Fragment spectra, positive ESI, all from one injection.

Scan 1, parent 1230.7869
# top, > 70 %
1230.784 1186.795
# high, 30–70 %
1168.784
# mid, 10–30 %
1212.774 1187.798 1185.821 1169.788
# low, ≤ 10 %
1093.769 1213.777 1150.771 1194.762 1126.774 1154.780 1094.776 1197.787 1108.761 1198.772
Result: Tentatively Malolactomycin A, CN=C(NC)NCCCCCC=C(C)CC(C)C1OC(=O)C(C)C(O)C(C)=CCC(O)C(C)C(O)CC(O)C(C)C(O)CCC(C)C(O)CC2(O)OC(CC(OC(=O)CC(=O)O)CC(O)CC(O)CC(O)C(C)C(O)C=CC=CC1C)CC(O)C2O or a related isomer (C63H111N3O20, [M+H]+). (p = 0.50). Retention time: 6.8 min.
Annotated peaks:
- 1230.784 precursor
- 1212.774 C63H110N3O19+
- 1194.762 C63H108N3O18+
- 1186.795 C62H112N3O18+
- 1168.784 C62H110N3O17+
- 1126.774 C60H108N3O16+
- 1108.761 C60H106N3O15+
- 1093.769 C57H109N2O17+
Possible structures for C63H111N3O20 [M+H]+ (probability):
- Malolactomycin A, CN=C(NC)NCCCCCC=C(C)CC(C)C1OC(=O)C(C)C(O)C(C)=CCC(O)C(C)C(O)CC(O)C(C)C(O)CCC(C)C(O)CC2(O)OC(CC(OC(=O)CC(=O)O)CC(O)CC(O)CC(O)C(C)C(O)C=CC=CC1C)CC(O)C2O: 0.28
- Malolactomycin B, CN=C(NC)NCCCCCC=C(C)CC(C)C1OC(=O)C(C)C(O)C(C)=CCC(O)C(C)C(O)CC(O)C(C)C(O)CCC(C)C(O)CC2(O)OC(CC(O)CC(OC(=O)CC(=O)O)CC(O)CC(O)C(C)C(O)C=CC=CC1C)CC(O)C2O: 0.11
- CN=C(NC)NCCCCC=C(C)CC(C)C1OC(=O)C(C)C(O)C(C)=CCC(O)C(C)C(O)CC(O)C(C)C(O)CCCC(C)C(O)CC2(O)OC(CC(OC(=O)CC(=O)O)CC(O)CC(O)CC(O)C(C)C(O)C=CC=CC1C)CC(O)C2O: 0.06
- Antibiotic RK 634, CN=C(NC)NCCCCCC=C(C)CC(C)C1OC(=O)C(C)C(O)C(C)=CCC(O)C(C)C(O)CC(O)C(C)C(O)CCC(C)C(O)CC2OC(CC(OC(=O)CC(=O)O)CC(O)CC(O)C(O)C(C)C(O)C(O)C=CC=CC1C)CC(O)C2O: 0.03
- other: 0.52

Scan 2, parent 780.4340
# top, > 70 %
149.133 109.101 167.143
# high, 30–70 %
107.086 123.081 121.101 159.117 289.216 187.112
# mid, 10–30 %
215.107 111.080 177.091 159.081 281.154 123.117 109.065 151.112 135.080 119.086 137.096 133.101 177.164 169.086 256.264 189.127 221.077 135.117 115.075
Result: Small ions: 167.143 C11H19O+, 159.117 C12H15+, 151.112 C10H15O+, 149.133 C11H17+, 137.096 C9H13O+, 135.117 C10H15+, 135.080 C9H11O+, 133.101 C10H13+, 123.117 C9H15+, 123.081 C8H11O+, 121.101 C9H13+, 119.086 C9H11+, 115.075 C6H11O2+, 111.080 C7H11O+, 109.101 C8H13+, 109.065 C7H9O+, 107.086 C8H11+. Retention time: 6.9 min.

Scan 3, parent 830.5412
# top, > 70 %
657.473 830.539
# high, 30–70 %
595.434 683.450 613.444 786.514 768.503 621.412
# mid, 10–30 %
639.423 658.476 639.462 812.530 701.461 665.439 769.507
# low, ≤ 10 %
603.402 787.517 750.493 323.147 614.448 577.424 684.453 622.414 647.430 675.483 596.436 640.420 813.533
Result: Precursor loses H2O to 812.530. Retention time: 6.8 min.

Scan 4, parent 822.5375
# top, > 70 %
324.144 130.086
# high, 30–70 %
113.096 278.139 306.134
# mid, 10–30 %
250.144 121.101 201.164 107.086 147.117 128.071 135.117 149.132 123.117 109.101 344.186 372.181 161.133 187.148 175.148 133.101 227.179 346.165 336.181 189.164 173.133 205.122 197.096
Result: Tentative composition C45H76NO12+. (p = 0.54). Retention time: 6.8 min.
Annotated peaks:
- 372.181 C21H26NO5+
- 346.165 C19H24NO5+
- 344.186 C20H26NO4+
- 336.181 C18H26NO5+
- 324.144 C16H22NO6+
- 306.134 C16H20NO5+
- 278.139 C15H20NO4+
- 250.144 C14H20NO3+
- 227.179 C17H23+
- 205.122 C13H17O2+
- 201.164 C15H21+
- 197.096 C14H13O+
- 189.164 C14H21+
- 187.148 C14H19+
- 175.148 C13H19+
- 173.133 C13H17+
- 161.133 C12H17+
- 149.132 C11H17+
- 147.117 C11H15+
- 135.117 C10H15+
- 133.101 C10H13+
- 130.086 C6H12NO2+
- 128.071 C6H10NO2+
- 123.117 C9H15+
- 121.101 C9H13+
- 113.096 C7H13O+
- 109.101 C8H13+
- 107.086 C8H11+
Possible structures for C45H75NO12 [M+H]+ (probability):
- Meridamycin, CCC1=CCC(C(C)=CC(C)C(C)O)OC(=O)C2CCCCN2C(=O)C(=O)C2(O)OC(CCC2C)CC(O)C(C)C(O)CC(O)CC(O)C(C)=CC(C)CC(C)C1O: 0.16
- other: 0.84

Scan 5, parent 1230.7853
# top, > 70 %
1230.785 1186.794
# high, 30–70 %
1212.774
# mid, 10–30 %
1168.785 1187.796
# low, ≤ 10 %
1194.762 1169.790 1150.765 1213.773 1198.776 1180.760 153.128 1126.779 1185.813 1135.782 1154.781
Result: Tentatively Malolactomycin A, CN=C(NC)NCCCCCC=C(C)CC(C)C1OC(=O)C(C)C(O)C(C)=CCC(O)C(C)C(O)CC(O)C(C)C(O)CCC(C)C(O)CC2(O)OC(CC(OC(=O)CC(=O)O)CC(O)CC(O)CC(O)C(C)C(O)C=CC=CC1C)CC(O)C2O or a related isomer (C63H111N3O20, [M+H]+). (p = 0.50). Retention time: 6.9 min.
Annotated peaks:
- 1230.785 precursor
- 1212.774 C63H110N3O19+
- 1194.762 C63H108N3O18+
- 1186.794 C62H112N3O18+
- 1168.785 C62H110N3O17+
- 153.128 C10H17O+
Possible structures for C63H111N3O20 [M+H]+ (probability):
- Malolactomycin A, CN=C(NC)NCCCCCC=C(C)CC(C)C1OC(=O)C(C)C(O)C(C)=CCC(O)C(C)C(O)CC(O)C(C)C(O)CCC(C)C(O)CC2(O)OC(CC(OC(=O)CC(=O)O)CC(O)CC(O)CC(O)C(C)C(O)C=CC=CC1C)CC(O)C2O: 0.28
- Malolactomycin B, CN=C(NC)NCCCCCC=C(C)CC(C)C1OC(=O)C(C)C(O)C(C)=CCC(O)C(C)C(O)CC(O)C(C)C(O)CCC(C)C(O)CC2(O)OC(CC(O)CC(OC(=O)CC(=O)O)CC(O)CC(O)C(C)C(O)C=CC=CC1C)CC(O)C2O: 0.11
- CN=C(NC)NCCCCC=C(C)CC(C)C1OC(=O)C(C)C(O)C(C)=CCC(O)C(C)C(O)CC(O)C(C)C(O)CCCC(C)C(O)CC2(O)OC(CC(OC(=O)CC(=O)O)CC(O)CC(O)CC(O)C(C)C(O)C=CC=CC1C)CC(O)C2O: 0.06
- Antibiotic RK 634, CN=C(NC)NCCCCCC=C(C)CC(C)C1OC(=O)C(C)C(O)C(C)=CCC(O)C(C)C(O)CC(O)C(C)C(O)CCC(C)C(O)CC2OC(CC(OC(=O)CC(=O)O)CC(O)CC(O)C(O)C(C)C(O)C(O)C=CC=CC1C)CC(O)C2O: 0.03
- other: 0.52

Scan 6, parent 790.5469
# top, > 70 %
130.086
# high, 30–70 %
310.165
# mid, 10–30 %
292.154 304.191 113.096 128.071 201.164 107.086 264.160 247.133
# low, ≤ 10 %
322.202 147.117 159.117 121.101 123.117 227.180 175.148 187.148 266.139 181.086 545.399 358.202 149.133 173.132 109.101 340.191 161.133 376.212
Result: Small ions: 173.132 C13H17+, 161.133 C12H17+, 159.117 C12H15+, 149.133 C11H17+, 147.117 C11H15+, 130.086 C6H12NO2+, 128.071 C6H10NO2+, 123.117 C9H15+, 121.101 C9H13+, 113.096 C7H13O+, 109.101 C8H13+, 107.086 C8H11+. Retention time: 6.9 min.

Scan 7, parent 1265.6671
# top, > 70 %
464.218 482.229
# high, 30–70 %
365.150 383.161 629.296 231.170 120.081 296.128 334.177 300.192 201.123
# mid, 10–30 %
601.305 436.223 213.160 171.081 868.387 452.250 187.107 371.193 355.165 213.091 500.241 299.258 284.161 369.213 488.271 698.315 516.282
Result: Tentative composition C57H93N12O20+. This ion alone may not settle the call. (p = 0.60). Retention time: 6.8 min.
Annotated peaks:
- 436.223 C25H30N3O4+
- 371.193 C16H27N4O6+
- 355.165 C20H23N2O4+
- 334.177 C17H24N3O4+
- 300.192 C14H26N3O4+
- 299.258 C18H35O3+
- 296.128 C18H18NO3+
- 231.170 C11H23N2O3+
- 213.160 C11H21N2O2+
- 213.091 C14H13O2+
- 201.123 C9H17N2O3+
- 187.107 C8H15N2O3+
- 171.081 C12H11O+
- 120.081 C8H10N+

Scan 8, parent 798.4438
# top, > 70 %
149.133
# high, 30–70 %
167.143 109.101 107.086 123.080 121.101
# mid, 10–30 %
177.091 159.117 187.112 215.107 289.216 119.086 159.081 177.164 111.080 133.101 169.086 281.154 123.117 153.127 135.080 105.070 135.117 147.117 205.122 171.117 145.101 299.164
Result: Small ions: 171.117 C13H15+, 169.086 C9H13O3+, 167.143 C11H19O+, 159.117 C12H15+, 153.127 C10H17O+, 149.133 C11H17+, 147.117 C11H15+, 145.101 C11H13+, 135.117 C10H15+, 135.080 C9H11O+, 133.101 C10H13+, 123.117 C9H15+, 123.080 C8H11O+, 121.101 C9H13+, 119.086 C9H11+, 111.080 C7H11O+, 109.101 C8H13+, 107.086 C8H11+, 105.070 C8H9+. Retention time: 6.9 min.

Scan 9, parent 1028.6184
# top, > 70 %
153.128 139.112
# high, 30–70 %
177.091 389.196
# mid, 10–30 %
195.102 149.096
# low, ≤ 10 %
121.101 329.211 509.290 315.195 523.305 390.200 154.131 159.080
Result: Tentatively Efomycin G, CCC1C(C)OC(O)(C(C)C(O)C(C)C2OC(=O)C=CC=CC(C)C(C(C)C(O)C(C)C3(O)CC(OC4CC(O)C(O)C(C)O4)C(C)C(C)O3)OC(=O)C=CC=CC2C)CC1OC1CC(O)C(O)C(C)O1 or a related isomer (C53H86O18, [M+NH4]+). (p = 0.52). Retention time: 6.8 min.
Annotated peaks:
- 509.290 C31H41O6+
- 389.196 C22H29O6+
- 329.211 C21H29O3+
- 315.195 C20H27O3+
- 195.102 C11H15O3+
- 177.091 C11H13O2+
- 159.080 C11H11O+
- 153.128 C10H17O+
- 149.096 C10H13O+
- 139.112 C9H15O+
- 121.101 C9H13+
Possible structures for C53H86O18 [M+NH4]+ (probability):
- Efomycin G, CCC1C(C)OC(O)(C(C)C(O)C(C)C2OC(=O)C=CC=CC(C)C(C(C)C(O)C(C)C3(O)CC(OC4CC(O)C(O)C(C)O4)C(C)C(C)O3)OC(=O)C=CC=CC2C)CC1OC1CC(O)C(O)C(C)O1: 0.26
- CCC1C(C)OC(O)(C(C)C(O)C(C)C2OC(=O)C=CC=CC(C)C(C(C)C(O)C(C)C3(O)CC(OC4CC(O)C(O)C(C)O4)C(CC)C(C)O3)OC(=O)C=CC=CC2C)CC1OC1CC(O)C(O)CO1: 0.05
- other: 0.69

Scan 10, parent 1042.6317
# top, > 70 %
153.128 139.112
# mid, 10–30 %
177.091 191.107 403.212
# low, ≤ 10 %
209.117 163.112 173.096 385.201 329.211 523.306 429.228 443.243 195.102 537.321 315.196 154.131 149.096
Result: Tentatively Elaiophylin, CCC1C(C)OC(O)(C(C)C(O)C(C)C2OC(=O)C=CC=CC(C)C(C(C)C(O)C(C)C3(O)CC(OC4CC(O)C(O)C(C)O4)C(CC)C(C)O3)OC(=O)C=CC=CC2C)CC1OC1CC(O)C(O)C(C)O1 or a related isomer (C54H88O18, [M+NH4]+). (p = 0.65). Retention time: 6.8 min.
Annotated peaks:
- 443.243 C26H35O6+
- 429.228 C25H33O6+
- 403.212 C23H31O6+
- 385.201 C23H29O5+
- 329.211 C21H29O3+
- 315.196 C20H27O3+
- 209.117 C12H17O3+
- 195.102 C11H15O3+
- 191.107 C12H15O2+
- 177.091 C11H13O2+
- 173.096 C12H13O+
- 163.112 C11H15O+
- 153.128 C10H17O+
- 149.096 C10H13O+
- 139.112 C9H15O+
Possible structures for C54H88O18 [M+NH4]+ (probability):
- Elaiophylin, CCC1C(C)OC(O)(C(C)C(O)C(C)C2OC(=O)C=CC=CC(C)C(C(C)C(O)C(C)C3(O)CC(OC4CC(O)C(O)C(C)O4)C(CC)C(C)O3)OC(=O)C=CC=CC2C)CC1OC1CC(O)C(O)C(C)O1: 0.35
- CCC1C(C)OC(OC)(C(C)C(O)C(C)C2OC(=O)C=CC=CC(C)C(C(C)C(O)C(C)C3(O)CC(OC4CC(O)C(O)C(C)O4)C(C)C(C)O3)OC(=O)C=CC=CC2C)CC1OC1CC(O)C(O)C(C)O1 (in silico): 0.06
- other: 0.59

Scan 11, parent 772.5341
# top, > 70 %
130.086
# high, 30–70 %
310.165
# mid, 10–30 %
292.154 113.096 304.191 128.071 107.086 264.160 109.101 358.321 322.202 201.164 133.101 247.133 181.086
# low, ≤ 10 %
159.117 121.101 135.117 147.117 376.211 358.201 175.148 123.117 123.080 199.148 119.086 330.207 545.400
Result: Small ions: 159.117 C12H15+, 147.117 C11H15+, 135.117 C10H15+, 133.101 C10H13+, 130.086 C6H12NO2+, 128.071 C6H10NO2+, 123.117 C9H15+, 123.080 C8H11O+, 121.101 C9H13+, 119.086 C9H11+, 113.096 C7H13O+, 109.101 C8H13+, 107.086 C8H11+. Retention time: 6.9 min.

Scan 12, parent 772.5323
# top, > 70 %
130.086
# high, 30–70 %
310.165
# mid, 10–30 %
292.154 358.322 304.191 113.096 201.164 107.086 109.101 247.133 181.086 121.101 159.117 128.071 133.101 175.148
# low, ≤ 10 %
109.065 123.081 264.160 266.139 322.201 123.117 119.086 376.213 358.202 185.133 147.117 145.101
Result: Small ions: 159.117 C12H15+, 147.117 C11H15+, 145.101 C11H13+, 133.101 C10H13+, 130.086 C6H12NO2+, 128.071 C6H10NO2+, 123.117 C9H15+, 123.081 C8H11O+, 121.101 C9H13+, 119.086 C9H11+, 113.096 C7H13O+, 109.101 C8H13+, 109.065 C7H9O+, 107.086 C8H11+. Retention time: 6.8 min.

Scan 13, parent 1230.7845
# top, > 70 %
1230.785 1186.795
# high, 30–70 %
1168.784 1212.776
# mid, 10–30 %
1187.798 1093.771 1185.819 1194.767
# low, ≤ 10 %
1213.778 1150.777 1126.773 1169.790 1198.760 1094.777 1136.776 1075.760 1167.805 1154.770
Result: Tentatively Malolactomycin A, CN=C(NC)NCCCCCC=C(C)CC(C)C1OC(=O)C(C)C(O)C(C)=CCC(O)C(C)C(O)CC(O)C(C)C(O)CCC(C)C(O)CC2(O)OC(CC(OC(=O)CC(=O)O)CC(O)CC(O)CC(O)C(C)C(O)C=CC=CC1C)CC(O)C2O or a related isomer (C63H111N3O20, [M+H]+). (p = 0.50). Retention time: 6.8 min.
Annotated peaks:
- 1230.785 precursor
- 1212.776 C63H110N3O19+
- 1198.760 C62H108N3O19+
- 1186.795 C62H112N3O18+
- 1168.784 C62H110N3O17+
- 1154.770 C61H108N3O17+
- 1126.773 C60H108N3O16+
- 1093.771 C57H109N2O17+
- 1075.760 C57H107N2O16+
Possible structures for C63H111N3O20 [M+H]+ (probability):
- Malolactomycin A, CN=C(NC)NCCCCCC=C(C)CC(C)C1OC(=O)C(C)C(O)C(C)=CCC(O)C(C)C(O)CC(O)C(C)C(O)CCC(C)C(O)CC2(O)OC(CC(OC(=O)CC(=O)O)CC(O)CC(O)CC(O)C(C)C(O)C=CC=CC1C)CC(O)C2O: 0.28
- Malolactomycin B, CN=C(NC)NCCCCCC=C(C)CC(C)C1OC(=O)C(C)C(O)C(C)=CCC(O)C(C)C(O)CC(O)C(C)C(O)CCC(C)C(O)CC2(O)OC(CC(O)CC(OC(=O)CC(=O)O)CC(O)CC(O)C(C)C(O)C=CC=CC1C)CC(O)C2O: 0.11
- CN=C(NC)NCCCCC=C(C)CC(C)C1OC(=O)C(C)C(O)C(C)=CCC(O)C(C)C(O)CC(O)C(C)C(O)CCCC(C)C(O)CC2(O)OC(CC(OC(=O)CC(=O)O)CC(O)CC(O)CC(O)C(C)C(O)C=CC=CC1C)CC(O)C2O: 0.06
- Antibiotic RK 634, CN=C(NC)NCCCCCC=C(C)CC(C)C1OC(=O)C(C)C(O)C(C)=CCC(O)C(C)C(O)CC(O)C(C)C(O)CCC(C)C(O)CC2OC(CC(OC(=O)CC(=O)O)CC(O)CC(O)C(O)C(C)C(O)C(O)C=CC=CC1C)CC(O)C2O: 0.03
- other: 0.52

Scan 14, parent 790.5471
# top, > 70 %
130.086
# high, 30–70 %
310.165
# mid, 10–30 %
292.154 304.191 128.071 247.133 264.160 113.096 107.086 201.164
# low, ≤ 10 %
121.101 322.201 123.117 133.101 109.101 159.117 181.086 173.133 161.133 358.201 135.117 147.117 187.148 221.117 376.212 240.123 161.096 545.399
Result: Small ions: 173.133 C13H17+, 161.133 C12H17+, 159.117 C12H15+, 147.117 C11H15+, 135.117 C10H15+, 133.101 C10H13+, 130.086 C6H12NO2+, 128.071 C6H10NO2+, 123.117 C9H15+, 121.101 C9H13+, 113.096 C7H13O+, 109.101 C8H13+, 107.086 C8H11+. Retention time: 6.8 min.

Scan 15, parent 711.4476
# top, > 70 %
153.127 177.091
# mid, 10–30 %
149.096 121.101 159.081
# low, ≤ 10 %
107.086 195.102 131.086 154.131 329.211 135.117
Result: Tentatively CCC(C=CC(=O)C(C)C(O)C(C)C1OC(=O)C=CC=CC(C)C(C(C)C(O)C(C)C(=O)C=CC(CC)C(C)O)OC(=O)C=CC=CC1C)C(C)O or a related isomer (C42H64O10, [M+H-H2O]+). (p = 0.52). Retention time: 6.9 min.
Annotated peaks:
- 329.211 C21H29O3+
- 195.102 C11H15O3+
- 177.091 C11H13O2+
- 159.081 C11H11O+
- 153.127 C10H17O+
- 149.096 C10H13O+
- 135.117 C10H15+
- 131.086 C10H11+
- 121.101 C9H13+
- 107.086 C8H11+
Possible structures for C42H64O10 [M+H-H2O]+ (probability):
- CCC(C=CC(=O)C(C)C(O)C(C)C1OC(=O)C=CC=CC(C)C(C(C)C(O)C(C)C(=O)C=CC(CC)C(C)O)OC(=O)C=CC=CC1C)C(C)O: 0.22
- other: 0.78

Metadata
Organism or sample type: Streptomyces sp.
Instrument: Q Exactive
Run details: material: culture extract; extract: methanol; method: C18 reversed phase, positive mode DDA, Q Exactive; time: 14 days; medium: ISP-2 agar
Project: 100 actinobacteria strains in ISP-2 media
